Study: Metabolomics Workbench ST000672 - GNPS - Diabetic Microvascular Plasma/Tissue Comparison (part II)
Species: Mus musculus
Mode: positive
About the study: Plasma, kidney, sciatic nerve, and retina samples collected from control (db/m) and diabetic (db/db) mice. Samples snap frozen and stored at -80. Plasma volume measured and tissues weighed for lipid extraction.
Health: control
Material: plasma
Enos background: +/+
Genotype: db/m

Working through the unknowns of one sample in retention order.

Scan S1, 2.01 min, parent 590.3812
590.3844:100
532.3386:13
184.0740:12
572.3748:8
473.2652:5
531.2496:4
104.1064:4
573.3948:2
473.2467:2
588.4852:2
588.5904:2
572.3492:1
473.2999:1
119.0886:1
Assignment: Formula candidates: C30H57NO8P+, score 0.23. Precursor loses H2O to 572.3748. By mass alone: 104.1064 C5H14NO+. Possible markers: 104.1064 (choline).

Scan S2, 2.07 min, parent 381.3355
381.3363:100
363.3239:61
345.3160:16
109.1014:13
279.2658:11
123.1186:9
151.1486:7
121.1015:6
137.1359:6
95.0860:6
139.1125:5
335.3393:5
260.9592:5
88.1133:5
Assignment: Best ion formula, uncertain: C24H45O3+.

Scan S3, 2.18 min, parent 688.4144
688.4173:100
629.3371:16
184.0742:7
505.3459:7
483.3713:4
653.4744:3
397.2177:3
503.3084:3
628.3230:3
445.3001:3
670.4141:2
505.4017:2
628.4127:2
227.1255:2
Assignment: Best ion formula, uncertain: C33H64NNaO10P+.

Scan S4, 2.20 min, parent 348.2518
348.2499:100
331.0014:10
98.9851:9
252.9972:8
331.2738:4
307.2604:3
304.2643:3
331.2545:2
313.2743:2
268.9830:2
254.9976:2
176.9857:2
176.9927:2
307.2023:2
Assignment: The ion is C19H35NNaO3+. This ion alone may not settle the call.

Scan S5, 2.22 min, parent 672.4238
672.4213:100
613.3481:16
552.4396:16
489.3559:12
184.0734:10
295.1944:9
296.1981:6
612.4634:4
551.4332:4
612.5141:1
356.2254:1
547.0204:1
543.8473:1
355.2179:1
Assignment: A weak lead: PC 25:1;O, C33H64NO9P, [M+Na]+. (p = 0.67).
Annotated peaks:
  m/z 295.1944 C20H25NO+•
  m/z 552.4396 C29H63NO6P+
  m/z 613.3481 C30H55NaO9P+
  m/z 672.4213 C33H64NNaO9P+ (precursor)

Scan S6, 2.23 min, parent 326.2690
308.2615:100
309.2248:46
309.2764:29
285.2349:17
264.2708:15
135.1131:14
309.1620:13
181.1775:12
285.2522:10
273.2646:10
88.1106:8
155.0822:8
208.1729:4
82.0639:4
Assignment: The ion is C19H36NO3+.

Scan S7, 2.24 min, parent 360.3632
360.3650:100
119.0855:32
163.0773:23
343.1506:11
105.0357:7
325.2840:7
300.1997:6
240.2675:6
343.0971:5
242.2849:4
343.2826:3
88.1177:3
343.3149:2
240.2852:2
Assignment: Best ion formula, uncertain: C25H46N+. A better scan would help confirm this.

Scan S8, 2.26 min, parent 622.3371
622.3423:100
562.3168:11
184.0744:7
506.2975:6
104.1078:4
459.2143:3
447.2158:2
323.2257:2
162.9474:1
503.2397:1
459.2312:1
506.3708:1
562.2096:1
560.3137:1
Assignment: Precursor loses C2H4O2 to 562.3168. By mass alone: 104.1078 C5H14NO+. Possible markers: 104.1078 (choline).

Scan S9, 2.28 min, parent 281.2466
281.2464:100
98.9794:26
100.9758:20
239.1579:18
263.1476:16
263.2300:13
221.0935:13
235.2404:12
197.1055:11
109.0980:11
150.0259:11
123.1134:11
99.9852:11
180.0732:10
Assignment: The ion is C18H33O2+. A better scan would help confirm this.

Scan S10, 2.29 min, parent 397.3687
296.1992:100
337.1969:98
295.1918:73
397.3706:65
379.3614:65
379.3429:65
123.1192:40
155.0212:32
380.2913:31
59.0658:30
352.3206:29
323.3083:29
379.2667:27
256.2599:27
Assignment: No annotation.

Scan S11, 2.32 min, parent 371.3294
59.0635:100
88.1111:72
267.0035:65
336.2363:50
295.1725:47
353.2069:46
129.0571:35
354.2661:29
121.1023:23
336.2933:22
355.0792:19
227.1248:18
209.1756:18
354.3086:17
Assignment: Precursor loses H2O + NH3 to 336.2933. By mass alone: 121.1023 C9H13+.

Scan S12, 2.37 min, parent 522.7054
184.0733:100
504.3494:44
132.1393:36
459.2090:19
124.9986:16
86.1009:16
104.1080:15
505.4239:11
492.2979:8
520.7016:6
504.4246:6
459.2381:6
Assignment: By mass alone: 132.1393 C7H18NO+, 104.1080 C5H14NO+. Possible markers: 104.1080 (choline).

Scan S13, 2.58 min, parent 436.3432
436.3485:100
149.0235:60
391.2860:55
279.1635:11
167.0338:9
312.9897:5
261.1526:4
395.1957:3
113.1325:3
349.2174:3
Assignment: Precursor loses C2H7N to 391.2860. By mass alone: 113.1325 C8H17+.

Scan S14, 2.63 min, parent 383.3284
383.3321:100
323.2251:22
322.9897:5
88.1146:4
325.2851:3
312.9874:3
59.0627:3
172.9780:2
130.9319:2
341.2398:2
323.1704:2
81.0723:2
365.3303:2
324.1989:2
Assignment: Best ion formula, uncertain: C27H43O+. This spectrum alone may not be enough to confirm it.

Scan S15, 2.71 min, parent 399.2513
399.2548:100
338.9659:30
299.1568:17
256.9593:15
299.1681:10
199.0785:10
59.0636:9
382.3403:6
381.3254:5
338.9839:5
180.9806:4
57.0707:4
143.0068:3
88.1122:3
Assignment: Best ion formula, uncertain: C18H40O7P+.

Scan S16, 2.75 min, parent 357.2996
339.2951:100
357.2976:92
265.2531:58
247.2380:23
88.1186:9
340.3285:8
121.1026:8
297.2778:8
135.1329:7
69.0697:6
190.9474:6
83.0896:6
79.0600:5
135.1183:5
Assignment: By mass alone: 135.1183 C10H15+, 121.1026 C9H13+, 69.0697 C5H9+.

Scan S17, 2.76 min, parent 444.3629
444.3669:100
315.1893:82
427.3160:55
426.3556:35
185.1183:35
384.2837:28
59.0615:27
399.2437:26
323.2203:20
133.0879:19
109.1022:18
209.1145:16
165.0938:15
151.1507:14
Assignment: Precursor loses H2O to 426.3556. By mass alone: 109.1022 C8H13+, 59.0615 C2H7N2+.

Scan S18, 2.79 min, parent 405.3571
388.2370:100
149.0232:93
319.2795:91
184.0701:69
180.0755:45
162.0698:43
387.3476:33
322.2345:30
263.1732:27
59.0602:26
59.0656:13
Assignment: Precursor loses H2O to 387.3476. By mass alone: 59.0602 C2H7N2+.

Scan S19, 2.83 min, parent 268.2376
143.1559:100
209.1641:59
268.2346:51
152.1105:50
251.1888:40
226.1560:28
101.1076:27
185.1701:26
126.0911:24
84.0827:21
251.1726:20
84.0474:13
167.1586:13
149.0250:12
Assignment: Precursor loses C3H9N to 209.1641. By mass alone: 143.1559 C8H19N2+, 101.1076 C5H13N2+.

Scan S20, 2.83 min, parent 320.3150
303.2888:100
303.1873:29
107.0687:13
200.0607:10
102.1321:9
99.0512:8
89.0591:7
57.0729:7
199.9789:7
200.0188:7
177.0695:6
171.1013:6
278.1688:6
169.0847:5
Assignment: Best ion formula, uncertain: C18H42NO3+. A better scan would help confirm this. (p = 0.74).
Annotated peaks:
  m/z 303.2888 C18H39O3+
Candidates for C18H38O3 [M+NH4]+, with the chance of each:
  2-(2-tetradecoxyethoxy)ethanol, CCCCCCCCCCCCCCOCCOCCO, p=34%
  other, p=66%

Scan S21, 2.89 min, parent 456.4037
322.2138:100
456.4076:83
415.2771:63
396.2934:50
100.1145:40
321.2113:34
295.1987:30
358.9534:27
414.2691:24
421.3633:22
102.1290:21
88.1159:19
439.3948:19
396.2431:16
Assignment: By mass alone: 102.1290 C6H16N+.

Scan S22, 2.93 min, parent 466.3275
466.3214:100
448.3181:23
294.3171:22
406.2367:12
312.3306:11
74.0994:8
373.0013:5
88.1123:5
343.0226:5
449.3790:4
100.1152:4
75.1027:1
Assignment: Precursor loses H2O to 448.3181. By mass alone: 88.1123 C5H14N+.

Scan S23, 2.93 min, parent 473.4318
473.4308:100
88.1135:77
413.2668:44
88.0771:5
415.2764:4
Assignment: By mass alone: 88.1135 C5H14N+, 88.0771 C4H10NO+.

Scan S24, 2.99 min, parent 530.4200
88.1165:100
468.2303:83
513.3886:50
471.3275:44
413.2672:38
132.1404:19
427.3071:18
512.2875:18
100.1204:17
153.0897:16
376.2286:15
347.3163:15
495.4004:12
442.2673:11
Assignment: No annotation.

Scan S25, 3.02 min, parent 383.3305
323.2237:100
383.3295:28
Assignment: The ion is C27H43O+. May be an in-source fragment. Much of the strong signal is not assigned to this ion.

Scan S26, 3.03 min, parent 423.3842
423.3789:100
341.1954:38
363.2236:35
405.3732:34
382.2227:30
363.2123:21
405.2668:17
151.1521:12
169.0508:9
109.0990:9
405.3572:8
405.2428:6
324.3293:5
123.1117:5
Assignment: Precursor loses H2O to 405.3732.

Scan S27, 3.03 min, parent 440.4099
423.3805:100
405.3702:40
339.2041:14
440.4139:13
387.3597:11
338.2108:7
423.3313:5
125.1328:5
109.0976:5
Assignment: The ion is C27H54NO3+. A better scan would help confirm this.

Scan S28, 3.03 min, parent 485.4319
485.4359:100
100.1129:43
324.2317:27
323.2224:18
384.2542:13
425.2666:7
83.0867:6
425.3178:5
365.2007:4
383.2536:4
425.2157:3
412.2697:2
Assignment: By mass alone: 100.1129 C6H14N+, 83.0867 C6H11+.

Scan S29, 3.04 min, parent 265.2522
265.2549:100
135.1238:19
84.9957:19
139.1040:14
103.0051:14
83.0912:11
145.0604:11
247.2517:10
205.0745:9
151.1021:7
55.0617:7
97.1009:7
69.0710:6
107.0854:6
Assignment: Best ion formula, uncertain: C18H33O+. This ion alone may not settle the call.
